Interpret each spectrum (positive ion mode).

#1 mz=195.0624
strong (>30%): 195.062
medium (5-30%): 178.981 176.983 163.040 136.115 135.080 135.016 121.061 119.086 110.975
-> Best ion formula, uncertain: C8H12NaO4+. This scan alone may not settle the call. RT 107 s.

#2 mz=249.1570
strong (>30%): 136.074
medium (5-30%): 241.056 235.082 187.071 154.083 [C6H13NNaO2+ loss of C6H9N] 137.076
weak (<5%): 249.154 221.013 217.072 213.045 205.092 167.095 155.087 146.072 136.043 123.116 114.086 107.085
-> Composition C12H22N2NaO2+; not identified further. This scan alone may not settle the call. RT 85 s.

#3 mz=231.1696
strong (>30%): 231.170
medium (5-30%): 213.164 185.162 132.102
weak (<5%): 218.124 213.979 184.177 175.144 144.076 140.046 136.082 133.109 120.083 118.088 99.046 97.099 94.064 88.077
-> Best ion formula, uncertain: C11H23N2O3+. RT 99 s.

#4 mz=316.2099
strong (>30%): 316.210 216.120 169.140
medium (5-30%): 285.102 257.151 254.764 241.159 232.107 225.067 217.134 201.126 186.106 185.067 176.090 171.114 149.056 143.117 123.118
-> Best ion formula, uncertain: C16H30NO5+. This scan alone may not settle the call. Much of the strong signal is not assigned to this ion. RT 114 s.

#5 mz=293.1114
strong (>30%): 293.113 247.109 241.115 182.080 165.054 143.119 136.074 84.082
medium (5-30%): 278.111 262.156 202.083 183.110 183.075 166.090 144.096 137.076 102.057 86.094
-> Best ion formula, uncertain: C14H17N2O5+. RT 108 s.

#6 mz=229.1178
strong (>30%): 229.118 [C10H17N2O4+ (precursor)] 183.113 [C9H15N2O2+ loss of CH2O2] 118.086 [C5H12NO2+] 114.091 [C6H12NO+]
medium (5-30%): 212.070 206.106 184.118 155.098 155.034 [C7H7O4+ loss of C3H10N2] 119.089 118.054 117.076 116.071 [C5H10NO2+] 115.094 87.104 86.099 84.045 [C4H6NO+] 81.062
-> Tentatively Pyroglutamylvaline, CC(C)C(NC(=O)C1CCC(=O)N1)C(=O)O or a related isomer (C10H16N2O4, [M+H]+). Likely class: Carboxylic acids and derivatives. RT 85 s.
Chance of each structure for C10H16N2O4 [M+H]+: 0.43 Pyroglutamylvaline, CC(C)C(NC(=O)C1CCC(=O)N1)C(=O)O; 0.57 not listed

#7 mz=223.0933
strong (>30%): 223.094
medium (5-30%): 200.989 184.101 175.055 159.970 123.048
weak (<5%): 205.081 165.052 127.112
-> Best ion formula, uncertain: C10H16NaO4+. This scan alone may not settle the call. RT 116 s.

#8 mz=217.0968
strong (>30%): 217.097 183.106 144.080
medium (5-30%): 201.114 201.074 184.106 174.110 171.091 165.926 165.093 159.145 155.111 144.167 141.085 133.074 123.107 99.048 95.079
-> Best ion formula, uncertain: C12H13N2O2+. Much of the strong signal is not assigned to this ion. RT 117 s.

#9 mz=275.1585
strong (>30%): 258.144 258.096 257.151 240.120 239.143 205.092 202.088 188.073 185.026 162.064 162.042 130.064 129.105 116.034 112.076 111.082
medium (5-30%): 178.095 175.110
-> Candidate ion formulas, none certain: C12H23N2O5+, score 0.77. If right, neutral C12H22N2O5, [M+H]+. Assuming C12H23N2O5+: main product ions: 257.151 C12H21N2O4+, 175.110 C7H15N2O3+, 162.042 C5H8NO5+, 130.064 C9H8N+, 116.034 C4H6NO3+, 112.076 C6H10NO+, 111.082 C7H11O+. Losses from the precursor: H2O + NH3 to 240.120. RT 119 s.

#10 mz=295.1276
strong (>30%): 295.131 [C14H19N2O5+ (precursor)] 166.086 [C9H12NO2+] 120.081 [C8H10N+]
medium (5-30%): 292.872 279.102 278.101 [C14H16NO5+ loss of NH3] 255.801 232.098 [C13H14NO3+ loss of CH5NO2] 186.091 [C12H12NO+] 184.177 183.105 182.088 181.080 [C5H13N2O5+] 180.105 178.093 136.078 130.050 [C5H8NO3+] 121.065 [C8H9O+]
-> [M+H]+ of C14H18N2O5; best candidate, uncertain: Glutamylphenylalanine, NC(CCC(=O)NC(Cc1ccccc1)C(=O)O)C(=O)O. Likely class: Carboxylic acids and derivatives. RT 113 s.
Chance of each structure for C14H18N2O5 [M+H]+: 0.56 Glutamylphenylalanine, NC(CCC(=O)NC(Cc1ccccc1)C(=O)O)C(=O)O; 0.44 not listed

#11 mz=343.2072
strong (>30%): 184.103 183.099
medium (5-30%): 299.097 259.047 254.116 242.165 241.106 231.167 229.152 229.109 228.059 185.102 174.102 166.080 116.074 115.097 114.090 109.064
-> Composition C16H32NaO6+; not identified further. This scan alone may not settle the call. RT 87 s.

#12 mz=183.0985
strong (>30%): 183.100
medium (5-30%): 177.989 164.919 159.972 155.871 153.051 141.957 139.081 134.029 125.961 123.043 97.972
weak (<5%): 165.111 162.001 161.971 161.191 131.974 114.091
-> Best ion formula, uncertain: C8H16NaO3+. This scan alone may not settle the call. RT 92 s.

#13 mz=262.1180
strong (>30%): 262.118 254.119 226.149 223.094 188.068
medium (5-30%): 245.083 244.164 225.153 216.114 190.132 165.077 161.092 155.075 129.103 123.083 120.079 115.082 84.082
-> Best ion formula, uncertain: C13H16N3O3+. This scan alone may not settle the call. Much of the strong signal is not assigned to this ion. RT 120 s.

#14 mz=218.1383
strong (>30%): 183.103 [C10H15O3+ loss of H2O + NH3]
medium (5-30%): 205.101 201.141 201.110 [C10H17O4+ loss of NH3] 185.110 184.103 183.075 172.129 165.092 [C10H13O2+ loss of 2 H2O + NH3] 155.106 [C9H15O2+ loss of CH5NO2] 153.130 153.009 145.087 [C7H13O3+ loss of C3H7NO] 144.086 123.085 120.053 99.048 91.982
-> Likely formula C10H16O4 ([M+NH4]+, ion C10H20NO4+). This scan alone may not settle the call. RT 120 s.
Chance of each structure for C10H16O4 [M+NH4]+: 0.29 6,9-dioxo-decanoic acid, CC(=O)CCC(=O)CCCCC(=O)O; 0.04 2-[1-(carboxymethyl)cyclohexyl]acetic acid, O=C(O)CC1(CC(=O)O)CCCCC1; 0.67 not listed

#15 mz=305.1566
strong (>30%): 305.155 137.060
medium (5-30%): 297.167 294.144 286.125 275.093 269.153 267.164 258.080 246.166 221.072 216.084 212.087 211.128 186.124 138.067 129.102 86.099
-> Unknown. RT 129 s.

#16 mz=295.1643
strong (>30%): 295.164 [C15H23N2O4+ (precursor)] 181.083 177.088 [C6H13N2O4+]
medium (5-30%): 293.114 278.091 275.196 237.119 183.094 183.075 [C8H11N2O3+] 182.077 180.907 157.089 144.084 136.073 103.053 [C8H7+] 93.074 87.089 86.095 [C5H12N+]
-> Likely formula C15H22N2O4 ([M+H]+, ion C15H23N2O4+). This scan alone may not settle the call. RT 102 s.

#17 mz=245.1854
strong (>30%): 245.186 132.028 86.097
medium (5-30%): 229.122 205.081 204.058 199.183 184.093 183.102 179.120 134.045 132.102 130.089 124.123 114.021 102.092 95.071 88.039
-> Best ion formula, uncertain: C12H25N2O3+. This scan alone may not settle the call. RT 122 s.

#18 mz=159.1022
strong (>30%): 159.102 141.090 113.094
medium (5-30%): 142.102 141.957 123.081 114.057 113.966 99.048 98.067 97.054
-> Likely formula C8H14O3 ([M+H]+, ion C8H15O3+). RT 101 s.

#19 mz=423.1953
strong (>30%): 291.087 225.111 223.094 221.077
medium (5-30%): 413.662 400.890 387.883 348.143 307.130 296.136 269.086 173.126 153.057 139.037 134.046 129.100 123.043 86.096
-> By mass alone: 86.096 C5H12N+. Possible markers: 86.096 (leucine or isoleucine immonium). RT 116 s.

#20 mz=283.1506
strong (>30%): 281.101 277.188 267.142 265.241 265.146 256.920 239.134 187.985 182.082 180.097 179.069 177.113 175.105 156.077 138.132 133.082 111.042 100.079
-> Best ion formula, uncertain: C15H23O5+. This scan alone may not settle the call. RT 125 s.

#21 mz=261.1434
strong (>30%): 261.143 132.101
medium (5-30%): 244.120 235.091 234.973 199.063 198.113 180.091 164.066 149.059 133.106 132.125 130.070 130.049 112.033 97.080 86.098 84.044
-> Tentatively gamma-Glutamylleucine, CC(C)CC(NC(=O)CCC(N)C(=O)O)C(=O)O or a related isomer (C11H20N2O5, [M+H]+). RT 87 s.

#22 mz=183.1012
strong (>30%): 183.103 [C10H15O3+ (precursor)] 165.091 [C10H13O2+ loss of H2O] 125.058 [C7H9O2+ loss of C3H6O]
medium (5-30%): 167.090 166.093 155.106 [C9H15O2+ loss of CO] 143.995 141.094 140.046 137.098 [C9H13O+ loss of CH2O2] 126.041 123.080 [C8H11O+ loss of C2H4O2] 121.111 121.059 119.086 [C9H11+ loss of CH2O2 + H2O] 99.039 95.086 [C7H11+ loss of C3H4O3] 81.076
-> Likely formula C10H14O3 ([M+H]+, ion C10H15O3+). RT 119 s.

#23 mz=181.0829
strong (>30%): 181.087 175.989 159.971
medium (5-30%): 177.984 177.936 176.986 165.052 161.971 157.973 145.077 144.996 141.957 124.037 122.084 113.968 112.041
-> Reads as inorganic or metal-containing ion. This scan alone may not settle the call. RT 104 s.

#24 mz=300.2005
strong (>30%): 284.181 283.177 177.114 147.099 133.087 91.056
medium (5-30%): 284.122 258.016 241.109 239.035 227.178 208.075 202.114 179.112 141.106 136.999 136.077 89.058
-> Composition C12H30NO7+; not identified further. This scan alone may not settle the call. Much of the strong signal is not assigned to this ion. RT 126 s.

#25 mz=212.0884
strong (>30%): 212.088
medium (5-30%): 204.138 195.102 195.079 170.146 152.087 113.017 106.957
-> Composition C8H15NNaO4+; not identified further. This ion alone may not settle the call. RT 121 s.

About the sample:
Source: Homo sapiens
Mass spectrometer: maXis
Time: Week 8
Material: skin swab, chest
Method: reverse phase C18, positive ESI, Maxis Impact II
Clinical group: healthy
Dataset: Lululemon clothes study
